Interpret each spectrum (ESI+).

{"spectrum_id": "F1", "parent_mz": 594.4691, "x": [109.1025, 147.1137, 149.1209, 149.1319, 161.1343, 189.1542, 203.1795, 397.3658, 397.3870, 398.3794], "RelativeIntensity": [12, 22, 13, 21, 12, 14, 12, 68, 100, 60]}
The ion is C35H64NO6+. A better scan would help confirm this. RT 3.5 min. CE 20.

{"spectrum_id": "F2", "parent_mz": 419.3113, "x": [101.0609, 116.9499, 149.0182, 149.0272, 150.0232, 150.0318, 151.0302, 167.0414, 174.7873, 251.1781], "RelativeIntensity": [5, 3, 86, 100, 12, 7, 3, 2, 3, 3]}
The ion is C26H43O4+. Some main peaks are unassigned, so the spectrum may be mixed. RT 3.5 min. CE 20.

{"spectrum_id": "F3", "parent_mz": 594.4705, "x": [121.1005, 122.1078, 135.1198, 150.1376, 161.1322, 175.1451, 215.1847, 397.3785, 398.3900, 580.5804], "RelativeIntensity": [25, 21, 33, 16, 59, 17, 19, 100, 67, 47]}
Best ion formula, uncertain: C35H64NO6+. RT 3.5 min. CE 20.

{"spectrum_id": "F4", "parent_mz": 594.4690, "x": [135.1163, 145.0951, 147.1155, 149.1158, 150.1384, 161.1283, 189.1617, 341.3003, 397.3837, 398.3892], "RelativeIntensity": [20, 13, 18, 13, 13, 11, 15, 11, 100, 34], "label": ["C10H15+", "", "", "", "", "", "", "", "C29H49+", ""]}
Tentatively Daucosterol, CCC(CCC(C)C1CCC2C3CC=C4CC(OC5OC(CO)C(O)C(O)C5O)CCC4(C)C3CCC12C)C(C)C or a related isomer (C35H60O6, [M+NH4]+). A better scan would help confirm this. Confidence 0.52. RT 3.5 min. CE 20.
Structure candidates for C35H60O6 [M+NH4]+, most likely first: 6% Daucosterol, CCC(CCC(C)C1CCC2C3CC=C4CC(OC5OC(CO)C(O)C(O)C5O)CCC4(C)C3CCC12C)C(C)C; 4% CCC(CCC(C)C1CCC2C3CC=C4C(OC5OC(CO)C(O)C(O)C5O)CCCC4(C)C3CCC12C)C(C)C; 90% not listed

{"spectrum_id": "F5", "parent_mz": 594.4705, "x": [121.1000, 129.0651, 137.1348, 147.1179, 148.1263, 161.1334, 397.3705, 397.3928, 398.3739, 398.3962], "RelativeIntensity": [12, 11, 14, 19, 15, 27, 84, 100, 25, 29], "label": ["", "", "", "", "", "C12H17+", "C28H47N+•", "", "", ""]}
The ion is C35H64NO6+. A better scan would help confirm this. Confidence 0.96. RT 3.5 min. CE 20.

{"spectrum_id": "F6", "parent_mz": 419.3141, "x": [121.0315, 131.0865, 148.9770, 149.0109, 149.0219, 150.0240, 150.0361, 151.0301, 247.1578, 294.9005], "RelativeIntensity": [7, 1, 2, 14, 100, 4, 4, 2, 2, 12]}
The ion is C26H43O4+. A better scan would help confirm this. RT 3.5 min. CE 20.

{"spectrum_id": "F7", "parent_mz": 419.3113, "x": [121.0275, 124.0594, 127.1438, 148.9167, 148.9899, 149.0233, 150.0265, 150.0374, 167.0311, 248.0126], "RelativeIntensity": [5, 2, 1, 2, 2, 100, 10, 5, 2, 2], "label": ["C7H5O2+", "", "", "", "", "C8H5O3+", "", "", "", ""]}
Likely formula C26H42O4 ([M+H]+, ion C26H43O4+). Class: Benzene and substituted derivatives. A better scan would help confirm this. Confidence 0.91. RT 3.5 min. CE 20.
Structure candidates for C26H42O4 [M+H]+, most likely first: 30% Diisononyl phthalate, CC(C)CCCCCCOC(=O)c1ccccc1C(=O)OCCCCCCC(C)C; 3% Octyl decyl phthalate, CCCCCCCCCCOC(=O)c1ccccc1C(=O)OCCCCCCCC; 3% Dinonyl phthalate, CCCCCCCCCOC(=O)c1ccccc1C(=O)OCCCCCCCCC; 64% not listed

{"spectrum_id": "F8", "parent_mz": 419.3141, "x": [111.0425, 121.0315, 127.1037, 127.1148, 149.0233, 150.0208, 150.0273, 175.1470, 201.1174, 327.2130], "RelativeIntensity": [1, 2, 1, 2, 100, 2, 7, 1, 1, 1], "label": ["", "", "", "", "C8H5O3+", "", "", "", "", ""]}
Likely formula C26H42O4 ([M+H]+, ion C26H43O4+). Class: Benzene and substituted derivatives. A better scan would help confirm this. Confidence 0.91. RT 3.5 min. CE 20.
Structure candidates for C26H42O4 [M+H]+, most likely first: 30% Diisononyl phthalate, CC(C)CCCCCCOC(=O)c1ccccc1C(=O)OCCCCCCC(C)C; 3% Octyl decyl phthalate, CCCCCCCCCCOC(=O)c1ccccc1C(=O)OCCCCCCCC; 3% Dinonyl phthalate, CCCCCCCCCOC(=O)c1ccccc1C(=O)OCCCCCCCCC; 64% not listed

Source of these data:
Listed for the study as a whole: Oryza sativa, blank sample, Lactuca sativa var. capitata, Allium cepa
Acquired on: Waters Xevo G2 Q-Tof
Sample: organism: Brassica napus; tissue: seed
Title: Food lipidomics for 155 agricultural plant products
